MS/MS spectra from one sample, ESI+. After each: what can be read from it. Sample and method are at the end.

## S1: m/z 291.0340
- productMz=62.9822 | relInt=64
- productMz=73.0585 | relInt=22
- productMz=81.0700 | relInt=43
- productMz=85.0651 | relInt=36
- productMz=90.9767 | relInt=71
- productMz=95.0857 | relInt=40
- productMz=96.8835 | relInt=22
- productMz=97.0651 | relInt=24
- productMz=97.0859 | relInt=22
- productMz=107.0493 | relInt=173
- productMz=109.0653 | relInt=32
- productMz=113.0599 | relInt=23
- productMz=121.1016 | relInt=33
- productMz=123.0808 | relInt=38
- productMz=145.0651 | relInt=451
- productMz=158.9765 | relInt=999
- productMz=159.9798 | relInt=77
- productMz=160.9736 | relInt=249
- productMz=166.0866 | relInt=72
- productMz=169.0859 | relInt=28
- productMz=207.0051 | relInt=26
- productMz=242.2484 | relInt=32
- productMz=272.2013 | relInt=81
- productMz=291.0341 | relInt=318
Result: Best ion formula, uncertain: C16H13Cl2O+. Estimated probability 0.89. Elutes at 4.5 min.
Annotated peaks: 81.0700 C6H9+ | 107.0493 C7H7O+ | 145.0651 C10H9O+ | 158.9765 C7H5Cl2+ | 291.0341 precursor

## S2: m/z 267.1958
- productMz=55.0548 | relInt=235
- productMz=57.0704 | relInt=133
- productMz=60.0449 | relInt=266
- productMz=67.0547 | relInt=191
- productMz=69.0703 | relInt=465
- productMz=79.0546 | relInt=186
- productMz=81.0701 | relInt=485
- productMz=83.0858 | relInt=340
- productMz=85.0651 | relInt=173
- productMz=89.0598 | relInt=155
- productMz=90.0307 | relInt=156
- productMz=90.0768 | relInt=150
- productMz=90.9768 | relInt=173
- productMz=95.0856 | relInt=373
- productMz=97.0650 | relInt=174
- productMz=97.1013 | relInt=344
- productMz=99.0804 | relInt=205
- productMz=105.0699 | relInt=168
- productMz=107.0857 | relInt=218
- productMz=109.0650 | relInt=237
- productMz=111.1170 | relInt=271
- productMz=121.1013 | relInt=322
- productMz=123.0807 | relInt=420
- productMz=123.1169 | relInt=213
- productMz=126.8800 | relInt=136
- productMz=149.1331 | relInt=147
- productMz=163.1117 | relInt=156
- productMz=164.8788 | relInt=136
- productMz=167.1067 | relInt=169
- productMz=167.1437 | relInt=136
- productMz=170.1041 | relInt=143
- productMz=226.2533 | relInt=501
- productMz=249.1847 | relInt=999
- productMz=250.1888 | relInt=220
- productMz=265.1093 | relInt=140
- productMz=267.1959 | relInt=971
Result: Likely formula C16H26O3 ([M+H]+, ion C16H27O3+). Estimated probability 0.72. Elutes at 4.6 min.
Annotated peaks: 55.0548 C4H7+ | 57.0704 C4H9+ | 67.0547 C5H7+ | 69.0703 C5H9+ | 79.0546 C6H7+ | 81.0701 C6H9+ | 83.0858 C6H11+ | 85.0651 C5H9O+ | 95.0856 C7H11+ | 97.0650 C6H9O+ | 97.1013 C7H13+ | 99.0804 C6H11O+ | 105.0699 C8H9+ | 107.0857 C8H11+ | 109.0650 C7H9O+ | 111.1170 C8H15+ | 121.1013 C9H13+ | 123.0807 C8H11O+ | 123.1169 C9H15+ | 149.1331 C11H17+ | 163.1117 C11H15O+ | 167.1067 C10H15O2+ | 167.1437 C11H19O+ | 249.1847 C16H25O2+ (loss of H2O) | 267.1959 precursor
Possible structures for C16H26O3 [M+H]+ (probability): 9-(5-ethyl-3-methylfuran-2-yl)nonanoic acid, CCc1cc(C)c(CCCCCCCCC(=O)O)o1 7% | 3,4-Dimethyl-5-propyl-2-furanheptanoic acid, CCCc1oc(CCCCCCC(=O)O)c(C)c1C 4% | 9-(5-propylfuran-2-yl)nonanoic acid, CCCc1ccc(CCCCCCCCC(=O)O)o1 3% | other 86%

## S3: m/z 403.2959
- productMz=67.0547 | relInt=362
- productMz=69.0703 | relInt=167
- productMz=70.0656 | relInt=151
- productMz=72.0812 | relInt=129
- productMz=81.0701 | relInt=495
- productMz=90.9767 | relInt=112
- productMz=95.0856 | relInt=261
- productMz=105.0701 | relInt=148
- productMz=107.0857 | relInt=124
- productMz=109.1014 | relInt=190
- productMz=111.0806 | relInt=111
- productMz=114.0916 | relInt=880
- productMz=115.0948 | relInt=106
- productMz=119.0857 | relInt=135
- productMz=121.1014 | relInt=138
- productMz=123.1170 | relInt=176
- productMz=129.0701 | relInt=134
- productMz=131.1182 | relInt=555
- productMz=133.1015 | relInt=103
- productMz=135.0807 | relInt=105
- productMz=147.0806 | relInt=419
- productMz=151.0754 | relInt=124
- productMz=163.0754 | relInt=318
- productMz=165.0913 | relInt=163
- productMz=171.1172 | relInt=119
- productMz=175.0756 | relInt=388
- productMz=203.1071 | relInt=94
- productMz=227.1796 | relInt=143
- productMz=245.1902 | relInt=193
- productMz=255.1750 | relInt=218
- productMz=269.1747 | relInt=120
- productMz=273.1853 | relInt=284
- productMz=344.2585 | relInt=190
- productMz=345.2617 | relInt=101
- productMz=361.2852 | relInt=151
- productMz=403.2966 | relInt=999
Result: Best ion formula, uncertain: C24H39N2O3+. Estimated probability 0.52. Elutes at 4.6 min.
Annotated peaks: 67.0547 C5H7+ | 69.0703 C5H9+ | 70.0656 C4H8N+ | 72.0812 C4H10N+ | 81.0701 C6H9+ | 95.0856 C7H11+ | 105.0701 C8H9+ | 107.0857 C8H11+ | 109.1014 C8H13+ | 111.0806 C7H11O+ | 114.0916 C6H12NO+ | 119.0857 C9H11+ | 121.1014 C9H13+ | 123.1170 C9H15+ | 129.0701 C10H9+ | 131.1182 C6H15N2O+ | 133.1015 C10H13+ | 135.0807 C9H11O+ | 147.0806 C10H11O+ | 151.0754 C9H11O2+ | 163.0754 C10H11O2+ | 165.0913 C10H13O2+ | 171.1172 C13H15+ | 175.0756 C11H11O2+ | 203.1071 C13H15O2+ | 227.1796 C17H23+ | 245.1902 C17H25O+ | 255.1750 C18H23O+ | 273.1853 C18H25O2+ | 344.2585 C22H34NO2+ (loss of C2H5NO) | 361.2852 C22H37N2O2+ (loss of C2H2O) | 403.2966 precursor

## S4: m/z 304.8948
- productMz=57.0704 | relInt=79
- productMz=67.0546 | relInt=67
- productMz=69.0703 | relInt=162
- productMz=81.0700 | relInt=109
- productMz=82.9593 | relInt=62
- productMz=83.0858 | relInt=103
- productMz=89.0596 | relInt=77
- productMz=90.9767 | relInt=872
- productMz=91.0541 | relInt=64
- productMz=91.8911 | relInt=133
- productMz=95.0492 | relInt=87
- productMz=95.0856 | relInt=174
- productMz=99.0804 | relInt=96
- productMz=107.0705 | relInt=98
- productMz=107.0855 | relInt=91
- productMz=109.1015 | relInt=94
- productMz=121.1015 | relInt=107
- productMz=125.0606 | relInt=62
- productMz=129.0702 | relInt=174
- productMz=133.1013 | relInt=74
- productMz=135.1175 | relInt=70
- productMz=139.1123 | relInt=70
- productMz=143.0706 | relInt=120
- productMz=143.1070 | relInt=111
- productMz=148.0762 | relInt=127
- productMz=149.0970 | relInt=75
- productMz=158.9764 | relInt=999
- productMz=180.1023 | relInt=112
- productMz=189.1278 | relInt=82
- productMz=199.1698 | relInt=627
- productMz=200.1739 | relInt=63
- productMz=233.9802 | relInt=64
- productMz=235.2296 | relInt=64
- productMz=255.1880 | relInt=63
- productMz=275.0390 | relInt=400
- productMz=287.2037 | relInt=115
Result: Low-mass fragments fit 99.0804 C6H11O+, 95.0856 C7H11+, 95.0492 C6H7O+, 91.0541 C7H7+, 89.0596 C4H9O2+, 83.0858 C6H11+, 81.0700 C6H9+, 69.0703 C5H9+, 67.0546 C5H7+, 57.0704 C4H9+. Elutes at 4.7 min.

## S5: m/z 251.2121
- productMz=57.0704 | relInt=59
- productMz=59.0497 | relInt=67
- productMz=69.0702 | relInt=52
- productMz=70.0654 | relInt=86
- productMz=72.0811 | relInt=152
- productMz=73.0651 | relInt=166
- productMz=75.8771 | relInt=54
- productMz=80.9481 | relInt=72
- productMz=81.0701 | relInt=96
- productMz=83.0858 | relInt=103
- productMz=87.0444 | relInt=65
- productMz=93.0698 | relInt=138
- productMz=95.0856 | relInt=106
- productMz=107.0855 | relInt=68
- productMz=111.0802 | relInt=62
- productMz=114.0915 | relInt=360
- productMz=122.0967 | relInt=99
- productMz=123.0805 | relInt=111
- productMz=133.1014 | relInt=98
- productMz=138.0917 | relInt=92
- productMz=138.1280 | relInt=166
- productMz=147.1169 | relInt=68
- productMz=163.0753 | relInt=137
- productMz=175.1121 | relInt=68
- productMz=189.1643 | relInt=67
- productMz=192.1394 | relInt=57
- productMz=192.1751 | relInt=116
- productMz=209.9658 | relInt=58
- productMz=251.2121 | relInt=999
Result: Candidate ion formulas, none certain: C15H27N2O+ (score 0.55, explains 87%). The first would be C15H26N2O as [M+H]+. Assuming C15H27N2O+: fragments: 192.1751 C13H22N+, 192.1394 C12H18NO+, 189.1643 C14H21+, 147.1169 C11H15+, 138.1280 C9H16N+, 138.0917 C8H12NO+, 133.1014 C10H13+, 123.0805 C8H11O+, 122.0967 C8H12N+, 114.0915 C6H12NO+, 111.0802 C7H11O+, 107.0855 C8H11+, 95.0856 C7H11+, 93.0698 C7H9+, 83.0858 C6H11+, 81.0701 C6H9+, 73.0651 C4H9O+, 72.0811 C4H10N+, 70.0654 C4H8N+, 69.0702 C5H9+, 59.0497 C3H7O+, 57.0704 C4H9+. Mass differences fit C3H9N to 192.1394. Elutes at 4.7 min.

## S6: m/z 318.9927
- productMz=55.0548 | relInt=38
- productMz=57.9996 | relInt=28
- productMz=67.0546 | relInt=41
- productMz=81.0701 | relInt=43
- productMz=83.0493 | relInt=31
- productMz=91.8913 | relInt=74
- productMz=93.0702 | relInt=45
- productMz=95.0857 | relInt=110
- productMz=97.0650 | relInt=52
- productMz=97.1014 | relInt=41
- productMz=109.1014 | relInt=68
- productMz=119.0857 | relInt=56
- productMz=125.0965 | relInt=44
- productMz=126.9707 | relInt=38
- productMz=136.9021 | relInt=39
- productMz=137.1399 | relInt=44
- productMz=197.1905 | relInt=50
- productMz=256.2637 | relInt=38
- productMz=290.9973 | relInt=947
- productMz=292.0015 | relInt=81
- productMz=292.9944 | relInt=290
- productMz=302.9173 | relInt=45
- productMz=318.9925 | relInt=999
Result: Mass differences fit CO to 290.9973. Low-mass fragments fit 109.1014 C8H13+, 97.0650 C6H9O+, 95.0857 C7H11+. Elutes at 4.8 min.

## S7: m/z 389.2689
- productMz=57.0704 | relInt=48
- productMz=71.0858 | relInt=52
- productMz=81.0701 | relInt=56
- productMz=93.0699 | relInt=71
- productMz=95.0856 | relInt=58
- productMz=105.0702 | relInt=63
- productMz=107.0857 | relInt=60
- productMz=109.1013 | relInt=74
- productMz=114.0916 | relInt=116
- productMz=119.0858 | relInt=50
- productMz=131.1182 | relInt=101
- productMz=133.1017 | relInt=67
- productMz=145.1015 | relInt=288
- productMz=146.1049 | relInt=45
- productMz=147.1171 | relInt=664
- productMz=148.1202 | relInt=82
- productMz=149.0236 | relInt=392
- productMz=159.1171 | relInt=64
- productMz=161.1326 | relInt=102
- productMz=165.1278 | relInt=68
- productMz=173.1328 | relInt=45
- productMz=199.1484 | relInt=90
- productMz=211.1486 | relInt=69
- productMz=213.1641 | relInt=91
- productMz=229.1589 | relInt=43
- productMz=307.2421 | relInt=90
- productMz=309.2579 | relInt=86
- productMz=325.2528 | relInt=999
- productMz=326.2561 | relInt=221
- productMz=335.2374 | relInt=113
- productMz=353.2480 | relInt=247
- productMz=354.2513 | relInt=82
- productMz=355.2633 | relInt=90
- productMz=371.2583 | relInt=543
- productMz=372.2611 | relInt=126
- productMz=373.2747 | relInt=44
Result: Likely formula C24H36O4 ([M+H]+, ion C24H37O4+). Likely class: Steroids and steroid derivatives. Estimated probability 0.84. Elutes at 4.8 min.
Annotated peaks: 57.0704 C4H9+ | 71.0858 C5H11+ | 81.0701 C6H9+ | 93.0699 C7H9+ | 95.0856 C7H11+ | 105.0702 C8H9+ | 107.0857 C8H11+ | 109.1013 C8H13+ | 119.0858 C9H11+ | 133.1017 C10H13+ | 145.1015 C11H13+ | 147.1171 C11H15+ | 149.0236 C8H5O3+ | 159.1171 C12H15+ | 161.1326 C12H17+ | 165.1278 C11H17O+ | 173.1328 C13H17+ | 199.1484 C15H19+ | 211.1486 C16H19+ | 213.1641 C16H21+ | 229.1589 C16H21O+ | 307.2421 C23H31+ (loss of CH6O4) | 309.2579 C23H33+ (loss of CH4O4) | 325.2528 C23H33O+ (loss of CH2O2 + H2O) | 335.2374 C24H31O+ (loss of 3 H2O) | 353.2480 C24H33O2+ (loss of 2 H2O) | 371.2583 C24H35O3+ (loss of H2O)
Possible structures for C24H36O4 [M+H]+ (probability): 3,12-Diketocholanic acid, CC(CCC(=O)O)C1CCC2C3CCC4CC(=O)CCC4(C)C3CC(=O)C12C 46% | 7,12-Dioxo-5beta-cholan-24-oic acid, CC(CCC(=O)O)C1CCC2C3C(=O)CC4CCCCC4(C)C3CC(=O)C12C 4% | other 50%

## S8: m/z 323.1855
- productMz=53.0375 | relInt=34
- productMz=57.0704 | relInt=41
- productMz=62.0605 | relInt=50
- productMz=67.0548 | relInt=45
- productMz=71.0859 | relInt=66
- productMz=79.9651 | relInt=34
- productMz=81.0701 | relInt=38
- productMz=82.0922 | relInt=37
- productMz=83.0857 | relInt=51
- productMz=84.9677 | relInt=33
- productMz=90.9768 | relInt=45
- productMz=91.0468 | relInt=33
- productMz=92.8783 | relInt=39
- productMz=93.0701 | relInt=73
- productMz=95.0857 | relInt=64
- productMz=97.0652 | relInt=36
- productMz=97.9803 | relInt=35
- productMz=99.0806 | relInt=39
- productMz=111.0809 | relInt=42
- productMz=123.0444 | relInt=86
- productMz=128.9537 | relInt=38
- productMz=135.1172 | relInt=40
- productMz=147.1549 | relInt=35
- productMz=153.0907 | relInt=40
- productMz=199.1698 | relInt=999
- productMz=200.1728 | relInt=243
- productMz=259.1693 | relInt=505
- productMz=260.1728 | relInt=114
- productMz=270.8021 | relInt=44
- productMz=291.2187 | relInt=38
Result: Best ion formula, uncertain: C18H27O5+. Estimated probability 0.65. Elutes at 4.9 min.
Annotated peaks: 57.0704 C4H9+ | 67.0548 C5H7+ | 71.0859 C5H11+ | 83.0857 C6H11+ | 93.0701 C7H9+ | 95.0857 C7H11+ | 111.0809 C7H11O+ | 123.0444 C7H7O2+ | 135.1172 C10H15+ | 199.1698 C12H23O2+ | 259.1693 C17H23O2+ (loss of CH2O2 + H2O)

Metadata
Source: Homo sapiens
Instrument: Q Exactive
Study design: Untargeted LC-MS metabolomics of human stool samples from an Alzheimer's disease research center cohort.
Run details: material: stool
Project: U19 Stanford ADRC Samples
Repository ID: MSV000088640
